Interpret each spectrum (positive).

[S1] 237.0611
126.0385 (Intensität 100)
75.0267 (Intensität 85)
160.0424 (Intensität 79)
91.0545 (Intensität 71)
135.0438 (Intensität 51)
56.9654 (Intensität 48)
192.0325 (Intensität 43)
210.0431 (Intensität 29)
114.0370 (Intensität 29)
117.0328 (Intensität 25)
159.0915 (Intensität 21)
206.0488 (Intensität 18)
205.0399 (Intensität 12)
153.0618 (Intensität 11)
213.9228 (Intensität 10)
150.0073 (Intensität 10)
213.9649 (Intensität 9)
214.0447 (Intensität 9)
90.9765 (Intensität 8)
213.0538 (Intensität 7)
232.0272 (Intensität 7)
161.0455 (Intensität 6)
Not annotated. It comes off at 1.6 min.

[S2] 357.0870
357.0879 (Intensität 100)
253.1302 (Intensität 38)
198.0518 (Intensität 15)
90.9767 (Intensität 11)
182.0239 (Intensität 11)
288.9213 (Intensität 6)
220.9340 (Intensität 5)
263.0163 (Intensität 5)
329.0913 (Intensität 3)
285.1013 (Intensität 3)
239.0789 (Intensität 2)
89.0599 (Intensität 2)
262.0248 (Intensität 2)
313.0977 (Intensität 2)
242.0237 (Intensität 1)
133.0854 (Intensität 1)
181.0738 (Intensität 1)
[M+Na]+ of C16H18N2O4S; a weak lead is Penicillin G, CC1(C)SC2C(NC(=O)Cc3ccccc3)C(=O)N2C1C(=O)O or something close to it. Likely class: Peptidomimetics. Estimated probability 0.61. It comes off at 1.7 min.
Chance of each structure for C16H18N2O4S [M+Na]+: Penicillin G, CC1(C)SC2C(NC(=O)Cc3ccccc3)C(=O)N2C1C(=O)O (61%) | CC1(C)SC(C2N=C(Cc3ccccc3)OC2=O)NC1C(=O)O (8%) | COC1(N=Cc2ccccc2)C(=O)N2C(C(=O)O)C(C)(C)SC21 (5%) | none of these (26%)
Peaks: 198.0518 C10H9NNaO2+ | 239.0789 C12H12N2NaO2+ | 253.1302 C14H18N2NaO+ | 313.0977 C15H18N2NaO2S+ (CO2 lost) | 329.0913 C15H18N2NaO3S+ (CO lost) | 357.0879 C16H18N2NaO4S+ precursor

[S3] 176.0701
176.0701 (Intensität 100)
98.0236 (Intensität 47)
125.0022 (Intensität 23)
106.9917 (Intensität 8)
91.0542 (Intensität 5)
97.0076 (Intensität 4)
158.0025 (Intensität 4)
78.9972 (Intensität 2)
Tentative composition C10H10NO2+. May be an in-source fragment. Estimated probability 0.61. It comes off at 1.7 min.
Peaks: 91.0542 C7H7+ (C3H3NO2 lost) | 98.0236 C4H4NO2+ (C6H6 lost) | 176.0701 C10H10NO2+ precursor

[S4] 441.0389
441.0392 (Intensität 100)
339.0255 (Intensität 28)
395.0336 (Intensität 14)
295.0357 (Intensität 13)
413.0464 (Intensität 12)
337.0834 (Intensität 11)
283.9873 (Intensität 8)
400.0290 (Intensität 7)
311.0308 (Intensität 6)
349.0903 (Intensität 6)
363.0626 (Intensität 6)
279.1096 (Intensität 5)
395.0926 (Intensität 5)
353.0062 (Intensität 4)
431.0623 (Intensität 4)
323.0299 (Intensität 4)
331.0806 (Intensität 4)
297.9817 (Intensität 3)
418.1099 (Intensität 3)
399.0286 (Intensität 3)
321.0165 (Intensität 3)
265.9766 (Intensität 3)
Precursor loses CH2O2 to 395.0336. Ranked ion formulas (unconfirmed): C19H18ClO8S+ 0.39. It comes off at 1.7 min.

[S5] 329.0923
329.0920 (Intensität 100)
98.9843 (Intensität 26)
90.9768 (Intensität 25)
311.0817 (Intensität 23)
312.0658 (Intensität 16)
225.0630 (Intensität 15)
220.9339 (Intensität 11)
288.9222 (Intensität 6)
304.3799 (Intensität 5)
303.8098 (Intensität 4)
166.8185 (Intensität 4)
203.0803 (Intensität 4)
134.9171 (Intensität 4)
Precursor loses NH3 to 312.0658, H2O to 311.0817. It comes off at 1.7 min.

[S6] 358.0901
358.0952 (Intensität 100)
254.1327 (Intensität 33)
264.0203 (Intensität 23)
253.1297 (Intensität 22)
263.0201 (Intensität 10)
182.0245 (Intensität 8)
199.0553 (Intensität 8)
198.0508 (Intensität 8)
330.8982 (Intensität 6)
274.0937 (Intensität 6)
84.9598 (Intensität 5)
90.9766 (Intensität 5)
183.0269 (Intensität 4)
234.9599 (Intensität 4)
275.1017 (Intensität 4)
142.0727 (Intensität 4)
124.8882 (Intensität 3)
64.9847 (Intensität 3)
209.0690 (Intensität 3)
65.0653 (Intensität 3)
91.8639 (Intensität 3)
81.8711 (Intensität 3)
Composition C16H18N2NaO4S+; not identified further. The selected precursor is its M+1 isotope peak. Estimated probability 0.93. It comes off at 1.7 min.

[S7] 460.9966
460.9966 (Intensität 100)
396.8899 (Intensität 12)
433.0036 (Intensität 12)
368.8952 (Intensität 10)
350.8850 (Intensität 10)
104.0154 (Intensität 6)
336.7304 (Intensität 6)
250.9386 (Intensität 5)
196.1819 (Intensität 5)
Likely inorganic or metal-containing ion. Estimated probability 0.65. It comes off at 1.8 min.

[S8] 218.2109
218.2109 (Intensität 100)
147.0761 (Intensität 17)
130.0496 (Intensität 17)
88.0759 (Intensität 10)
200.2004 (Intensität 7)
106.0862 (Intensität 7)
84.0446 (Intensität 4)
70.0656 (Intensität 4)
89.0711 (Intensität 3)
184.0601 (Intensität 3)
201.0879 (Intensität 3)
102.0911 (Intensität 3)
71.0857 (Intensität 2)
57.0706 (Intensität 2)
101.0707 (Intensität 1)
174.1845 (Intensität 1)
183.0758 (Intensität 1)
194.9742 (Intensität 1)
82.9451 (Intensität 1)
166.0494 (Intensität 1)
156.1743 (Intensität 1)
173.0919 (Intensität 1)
Composition C12H28NO2+; not identified further. It comes off at 2.0 min.

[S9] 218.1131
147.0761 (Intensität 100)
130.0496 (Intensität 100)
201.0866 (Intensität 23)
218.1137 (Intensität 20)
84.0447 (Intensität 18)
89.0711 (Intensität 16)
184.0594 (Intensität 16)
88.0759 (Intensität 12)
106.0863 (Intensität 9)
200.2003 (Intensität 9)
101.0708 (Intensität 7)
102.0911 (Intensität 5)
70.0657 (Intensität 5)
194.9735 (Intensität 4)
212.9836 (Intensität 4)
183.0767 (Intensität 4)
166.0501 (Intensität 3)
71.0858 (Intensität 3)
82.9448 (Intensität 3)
[M+H]+ of C8H15N3O4; a weak lead is Alanyl-l-glutamine, CC(N)C(=O)NC(CCC(N)=O)C(=O)O or something close to it. Likely class: Carboxylic acids and derivatives. Estimated probability 0.63. It comes off at 2.1 min.
Chance of each structure for C8H15N3O4 [M+H]+: Alanyl-l-glutamine, CC(N)C(=O)NC(CCC(N)=O)C(=O)O (63%) | none of these (37%)
Peaks: 70.0657 C4H8N+ | 84.0447 C4H6NO+ | 88.0759 C4H10NO+ | 89.0711 C3H9N2O+ | 101.0708 C4H9N2O+ | 102.0911 C5H12NO+ | 106.0863 C4H12NO2+ | 130.0496 C5H8NO3+ (C3H8N2O lost) | 147.0761 C5H11N2O3+ (C3H5NO lost) | 201.0866 C8H13N2O4+ (NH3 lost) | 218.1137 C8H16N3O4+ precursor

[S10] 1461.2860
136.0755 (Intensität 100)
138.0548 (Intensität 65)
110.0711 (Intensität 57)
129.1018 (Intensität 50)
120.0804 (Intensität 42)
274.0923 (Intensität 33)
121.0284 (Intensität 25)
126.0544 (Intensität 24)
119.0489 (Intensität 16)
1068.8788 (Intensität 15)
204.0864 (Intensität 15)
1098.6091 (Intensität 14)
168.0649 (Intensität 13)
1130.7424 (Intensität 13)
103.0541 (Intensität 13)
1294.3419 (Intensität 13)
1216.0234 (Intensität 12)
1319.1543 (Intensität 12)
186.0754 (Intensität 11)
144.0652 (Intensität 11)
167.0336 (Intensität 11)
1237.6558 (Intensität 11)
Small ions: 168.0649 C8H10NO3+, 144.0652 C6H10NO3+, 138.0548 C7H8NO2+, 136.0755 C8H10NO+, 129.1018 C6H13N2O+, 126.0544 C6H8NO2+, 120.0804 C8H10N+, 110.0711 C5H8N3+, 103.0541 C8H7+. It comes off at 2.3 min.

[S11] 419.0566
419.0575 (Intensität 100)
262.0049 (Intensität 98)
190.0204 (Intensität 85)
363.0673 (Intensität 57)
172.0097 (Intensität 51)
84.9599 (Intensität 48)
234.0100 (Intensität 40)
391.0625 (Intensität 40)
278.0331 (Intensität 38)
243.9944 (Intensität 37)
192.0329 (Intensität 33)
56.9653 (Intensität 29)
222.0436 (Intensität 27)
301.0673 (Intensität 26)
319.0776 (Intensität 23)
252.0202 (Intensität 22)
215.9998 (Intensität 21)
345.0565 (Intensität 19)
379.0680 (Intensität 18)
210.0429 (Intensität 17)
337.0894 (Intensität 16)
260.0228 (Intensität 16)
Reads as calcium adduct ion (CaC17H19N2O6S+). Estimated probability 0.57. It comes off at 2.4 min.

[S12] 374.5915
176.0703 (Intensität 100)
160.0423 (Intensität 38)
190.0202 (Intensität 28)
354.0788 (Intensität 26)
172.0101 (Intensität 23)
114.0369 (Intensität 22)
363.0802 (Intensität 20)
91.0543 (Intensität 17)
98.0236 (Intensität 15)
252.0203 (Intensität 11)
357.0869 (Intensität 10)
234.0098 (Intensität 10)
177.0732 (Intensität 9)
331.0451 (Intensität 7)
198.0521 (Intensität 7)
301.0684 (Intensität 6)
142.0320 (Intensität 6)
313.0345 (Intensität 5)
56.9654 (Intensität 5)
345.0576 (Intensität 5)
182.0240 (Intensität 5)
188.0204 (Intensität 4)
Small ions: 98.0236 C4H4NO2+, 91.0543 C7H7+. It comes off at 2.4 min.

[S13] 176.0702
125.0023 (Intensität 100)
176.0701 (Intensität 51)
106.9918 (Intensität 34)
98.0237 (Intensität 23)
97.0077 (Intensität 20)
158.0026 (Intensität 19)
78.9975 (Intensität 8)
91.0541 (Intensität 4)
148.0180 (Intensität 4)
Tentative composition C10H10NO2+. May be an in-source fragment. Some main peaks are unassigned, so the spectrum may be mixed. It comes off at 2.5 min.

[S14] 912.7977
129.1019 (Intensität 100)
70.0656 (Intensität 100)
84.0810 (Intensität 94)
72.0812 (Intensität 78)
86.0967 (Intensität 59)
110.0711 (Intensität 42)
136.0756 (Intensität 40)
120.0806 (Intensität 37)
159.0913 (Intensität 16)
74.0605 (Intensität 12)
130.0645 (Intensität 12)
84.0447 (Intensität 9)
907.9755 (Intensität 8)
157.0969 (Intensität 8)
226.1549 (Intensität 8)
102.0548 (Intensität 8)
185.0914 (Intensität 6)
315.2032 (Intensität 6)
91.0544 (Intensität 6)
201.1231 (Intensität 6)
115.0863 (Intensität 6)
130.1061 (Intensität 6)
Small ions: 159.0913 C10H11N2+, 157.0969 C7H13N2O2+, 136.0756 C8H10NO+, 130.0645 C9H8N+, 129.1019 C6H13N2O+, 120.0806 C8H10N+, 115.0863 C5H11N2O+, 110.0711 C5H8N3+, 102.0548 C4H8NO2+, 91.0544 C7H7+, 86.0967 C5H12N+, 84.0810 C5H10N+, 84.0447 C4H6NO+, 72.0812 C4H10N+, 70.0656 C4H8N+. It comes off at 2.5 min.

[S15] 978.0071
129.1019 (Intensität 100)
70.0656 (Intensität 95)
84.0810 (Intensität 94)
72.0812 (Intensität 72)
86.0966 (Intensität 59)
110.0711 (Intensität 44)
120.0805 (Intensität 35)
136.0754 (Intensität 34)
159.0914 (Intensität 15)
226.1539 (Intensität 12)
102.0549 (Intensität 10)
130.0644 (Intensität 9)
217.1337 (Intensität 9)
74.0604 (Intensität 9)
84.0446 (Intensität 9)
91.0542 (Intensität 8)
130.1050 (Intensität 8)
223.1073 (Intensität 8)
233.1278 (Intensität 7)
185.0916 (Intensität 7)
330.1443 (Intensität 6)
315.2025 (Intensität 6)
Small ions: 159.0914 C10H11N2+, 136.0754 C8H10NO+, 130.0644 C9H8N+, 129.1019 C6H13N2O+, 120.0805 C8H10N+, 110.0711 C5H8N3+, 102.0549 C4H8NO2+, 91.0542 C7H7+, 86.0966 C5H12N+, 84.0810 C5H10N+, 84.0446 C4H6NO+, 74.0604 C3H8NO+, 72.0812 C4H10N+, 70.0656 C4H8N+. It comes off at 2.5 min.

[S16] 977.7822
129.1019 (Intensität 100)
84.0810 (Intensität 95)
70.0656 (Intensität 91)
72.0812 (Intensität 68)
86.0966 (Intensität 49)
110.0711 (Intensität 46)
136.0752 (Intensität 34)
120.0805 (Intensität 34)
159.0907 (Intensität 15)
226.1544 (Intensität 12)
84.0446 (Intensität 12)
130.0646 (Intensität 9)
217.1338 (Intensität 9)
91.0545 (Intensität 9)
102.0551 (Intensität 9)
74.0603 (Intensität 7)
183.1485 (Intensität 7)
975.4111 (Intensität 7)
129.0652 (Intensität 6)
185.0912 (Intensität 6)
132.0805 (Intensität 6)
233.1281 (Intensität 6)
Small ions: 136.0752 C8H10NO+, 132.0805 C9H10N+, 130.0646 C9H8N+, 129.1019 C6H13N2O+, 129.0652 C5H9N2O2+, 120.0805 C8H10N+, 110.0711 C5H8N3+, 102.0551 C4H8NO2+, 91.0545 C7H7+, 86.0966 C5H12N+, 84.0810 C5H10N+, 84.0446 C4H6NO+, 74.0603 C3H8NO+, 72.0812 C4H10N+, 70.0656 C4H8N+. It comes off at 2.5 min.

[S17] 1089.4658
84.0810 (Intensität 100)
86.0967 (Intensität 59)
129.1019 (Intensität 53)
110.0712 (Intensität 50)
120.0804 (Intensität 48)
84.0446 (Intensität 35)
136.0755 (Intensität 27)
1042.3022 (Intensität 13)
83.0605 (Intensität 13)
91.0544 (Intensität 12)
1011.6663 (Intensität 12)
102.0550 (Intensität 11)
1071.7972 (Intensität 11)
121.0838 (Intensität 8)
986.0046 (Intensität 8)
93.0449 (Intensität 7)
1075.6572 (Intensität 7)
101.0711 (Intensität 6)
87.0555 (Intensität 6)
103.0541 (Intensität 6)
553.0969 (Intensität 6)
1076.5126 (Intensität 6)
Small ions: 136.0755 C8H10NO+, 129.1019 C6H13N2O+, 120.0804 C8H10N+, 110.0712 C5H8N3+, 103.0541 C8H7+, 102.0550 C4H8NO2+, 101.0711 C4H9N2O+, 93.0449 C5H5N2+, 91.0544 C7H7+, 87.0555 C3H7N2O+, 86.0967 C5H12N+, 84.0810 C5H10N+, 84.0446 C4H6NO+, 83.0605 C4H7N2+. It comes off at 2.6 min.

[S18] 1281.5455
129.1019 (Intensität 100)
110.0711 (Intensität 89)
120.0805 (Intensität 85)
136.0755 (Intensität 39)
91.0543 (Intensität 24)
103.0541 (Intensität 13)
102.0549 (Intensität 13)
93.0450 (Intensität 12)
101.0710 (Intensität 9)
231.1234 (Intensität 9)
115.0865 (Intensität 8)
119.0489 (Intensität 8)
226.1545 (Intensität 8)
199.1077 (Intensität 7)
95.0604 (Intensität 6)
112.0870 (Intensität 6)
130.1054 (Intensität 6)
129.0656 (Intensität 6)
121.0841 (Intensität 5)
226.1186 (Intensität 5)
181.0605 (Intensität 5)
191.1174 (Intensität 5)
Small ions: 136.0755 C8H10NO+, 129.1019 C6H13N2O+, 129.0656 C5H9N2O2+, 120.0805 C8H10N+, 115.0865 C5H11N2O+, 112.0870 C5H10N3+, 110.0711 C5H8N3+, 103.0541 C8H7+, 102.0549 C4H8NO2+, 101.0710 C4H9N2O+, 95.0604 C5H7N2+, 93.0450 C5H5N2+, 91.0543 C7H7+. It comes off at 2.6 min.

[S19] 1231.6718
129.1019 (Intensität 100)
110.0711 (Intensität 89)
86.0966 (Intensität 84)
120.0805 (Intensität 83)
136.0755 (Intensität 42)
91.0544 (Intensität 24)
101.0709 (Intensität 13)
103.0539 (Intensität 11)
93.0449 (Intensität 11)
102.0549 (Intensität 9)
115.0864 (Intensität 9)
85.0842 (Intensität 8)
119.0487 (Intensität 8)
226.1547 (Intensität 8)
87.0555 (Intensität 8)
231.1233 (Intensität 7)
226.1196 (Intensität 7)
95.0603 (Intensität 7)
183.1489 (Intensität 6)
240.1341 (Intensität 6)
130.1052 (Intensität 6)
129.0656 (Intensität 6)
Small ions: 136.0755 C8H10NO+, 129.1019 C6H13N2O+, 129.0656 C5H9N2O2+, 120.0805 C8H10N+, 115.0864 C5H11N2O+, 110.0711 C5H8N3+, 103.0539 C8H7+, 102.0549 C4H8NO2+, 101.0709 C4H9N2O+, 95.0603 C5H7N2+, 93.0449 C5H5N2+, 91.0544 C7H7+, 87.0555 C3H7N2O+, 86.0966 C5H12N+. It comes off at 2.6 min.

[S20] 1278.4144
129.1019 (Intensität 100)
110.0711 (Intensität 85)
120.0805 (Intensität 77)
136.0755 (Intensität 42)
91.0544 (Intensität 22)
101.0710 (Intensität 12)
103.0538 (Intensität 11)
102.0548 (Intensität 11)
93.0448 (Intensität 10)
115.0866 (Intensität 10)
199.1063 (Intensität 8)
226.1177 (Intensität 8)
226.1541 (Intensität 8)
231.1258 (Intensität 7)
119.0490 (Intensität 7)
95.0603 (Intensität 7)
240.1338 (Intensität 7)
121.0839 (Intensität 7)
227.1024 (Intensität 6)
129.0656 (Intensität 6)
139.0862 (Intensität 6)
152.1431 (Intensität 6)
Small ions: 152.1431 C10H18N+, 139.0862 C7H11N2O+, 136.0755 C8H10NO+, 129.1019 C6H13N2O+, 129.0656 C5H9N2O2+, 120.0805 C8H10N+, 115.0866 C5H11N2O+, 110.0711 C5H8N3+, 103.0538 C8H7+, 102.0548 C4H8NO2+, 101.0710 C4H9N2O+, 95.0603 C5H7N2+, 93.0448 C5H5N2+, 91.0544 C7H7+. It comes off at 2.6 min.

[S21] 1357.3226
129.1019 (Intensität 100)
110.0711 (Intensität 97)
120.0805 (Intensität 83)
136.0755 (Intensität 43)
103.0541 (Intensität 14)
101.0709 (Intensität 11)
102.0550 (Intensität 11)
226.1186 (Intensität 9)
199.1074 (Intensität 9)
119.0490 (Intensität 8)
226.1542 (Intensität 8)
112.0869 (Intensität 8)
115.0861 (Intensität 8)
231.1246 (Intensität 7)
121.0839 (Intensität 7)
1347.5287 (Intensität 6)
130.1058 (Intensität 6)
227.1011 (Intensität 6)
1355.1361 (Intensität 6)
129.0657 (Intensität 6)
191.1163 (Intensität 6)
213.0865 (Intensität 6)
Small ions: 136.0755 C8H10NO+, 129.1019 C6H13N2O+, 129.0657 C5H9N2O2+, 120.0805 C8H10N+, 115.0861 C5H11N2O+, 112.0869 C5H10N3+, 110.0711 C5H8N3+, 103.0541 C8H7+, 102.0550 C4H8NO2+, 101.0709 C4H9N2O+. It comes off at 2.6 min.

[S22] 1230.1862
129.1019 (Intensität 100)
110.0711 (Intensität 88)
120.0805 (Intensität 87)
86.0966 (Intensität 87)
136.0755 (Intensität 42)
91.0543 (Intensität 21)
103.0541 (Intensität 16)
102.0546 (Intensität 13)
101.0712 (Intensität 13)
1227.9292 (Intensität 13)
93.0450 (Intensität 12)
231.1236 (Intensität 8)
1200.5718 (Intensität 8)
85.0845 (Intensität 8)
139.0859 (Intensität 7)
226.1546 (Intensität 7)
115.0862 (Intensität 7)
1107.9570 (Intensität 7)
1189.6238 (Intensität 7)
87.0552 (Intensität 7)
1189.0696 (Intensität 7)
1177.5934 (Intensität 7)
Small ions: 139.0859 C7H11N2O+, 136.0755 C8H10NO+, 129.1019 C6H13N2O+, 120.0805 C8H10N+, 115.0862 C5H11N2O+, 110.0711 C5H8N3+, 103.0541 C8H7+, 102.0546 C4H8NO2+, 101.0712 C4H9N2O+, 93.0450 C5H5N2+, 91.0543 C7H7+, 87.0552 C3H7N2O+, 86.0966 C5H12N+. It comes off at 2.6 min.

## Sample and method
Run type: medium control
Method: positive mode LC-MS, Q Exactive
Material: cancer cell extract
Data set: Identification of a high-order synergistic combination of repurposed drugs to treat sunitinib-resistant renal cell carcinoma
Keywords: cancer cells
